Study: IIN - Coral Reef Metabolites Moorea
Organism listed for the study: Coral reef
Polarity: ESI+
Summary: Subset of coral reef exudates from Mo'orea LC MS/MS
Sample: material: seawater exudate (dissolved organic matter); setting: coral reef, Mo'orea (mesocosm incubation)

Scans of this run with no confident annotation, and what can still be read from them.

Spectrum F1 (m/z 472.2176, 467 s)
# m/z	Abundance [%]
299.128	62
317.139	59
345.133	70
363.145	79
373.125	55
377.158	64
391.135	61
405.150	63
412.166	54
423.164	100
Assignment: Ion formula C22H34NO10+; adduct and structure open.

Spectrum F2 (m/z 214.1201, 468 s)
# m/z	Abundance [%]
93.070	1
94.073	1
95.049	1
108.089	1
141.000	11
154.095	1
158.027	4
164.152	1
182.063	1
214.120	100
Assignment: By mass alone: 95.049 C6H7O+, 93.070 C7H9+. No formula scored well. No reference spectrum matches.

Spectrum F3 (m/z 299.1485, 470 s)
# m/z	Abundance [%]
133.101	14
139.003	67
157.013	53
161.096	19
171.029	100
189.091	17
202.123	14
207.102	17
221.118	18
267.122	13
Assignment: Likely calcium adduct ion: CaC9H27N2O6+.

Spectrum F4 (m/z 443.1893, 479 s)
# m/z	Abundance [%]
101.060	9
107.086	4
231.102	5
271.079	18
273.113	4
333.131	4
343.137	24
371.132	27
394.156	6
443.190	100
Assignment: Ion formula probably C19H32NaO10+. This ion alone may not settle the call.

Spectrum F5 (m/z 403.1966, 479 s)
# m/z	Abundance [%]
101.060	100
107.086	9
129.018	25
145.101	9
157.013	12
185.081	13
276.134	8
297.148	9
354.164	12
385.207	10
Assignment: Ion formula probably C19H31O9+. This scan alone may not settle the call.

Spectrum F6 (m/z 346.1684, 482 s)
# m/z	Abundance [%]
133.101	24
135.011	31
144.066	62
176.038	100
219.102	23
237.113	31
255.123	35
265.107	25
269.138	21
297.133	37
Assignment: By mass alone: 144.066 C6H10NO3+, 133.101 C10H13+. No formula scored well. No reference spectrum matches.

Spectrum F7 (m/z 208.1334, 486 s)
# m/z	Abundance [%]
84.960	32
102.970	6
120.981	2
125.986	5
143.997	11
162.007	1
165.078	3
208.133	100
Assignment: Ion formula probably C12H18NO2+. This spectrum alone may not be enough to confirm it.

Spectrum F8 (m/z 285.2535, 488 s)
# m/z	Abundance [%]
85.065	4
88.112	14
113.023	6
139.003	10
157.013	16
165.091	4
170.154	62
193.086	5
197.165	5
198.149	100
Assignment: Tentatively N,N'-dipentylhexanediamide, CCCCCNC(=O)CCCCC(=O)NCCCCC (C16H32N2O2, [M+H]+). Class: Fatty Acyls.
Structure candidates for C16H32N2O2 [M+H]+, most likely first: 0.56 N,N'-dipentylhexanediamide, CCCCCNC(=O)CCCCC(=O)NCCCCC; 0.06 N,N'-bis(3-methylbutyl)hexanediamide, CC(C)CCNC(=O)CCCCC(=O)NCCC(C)C; 0.38 none of these
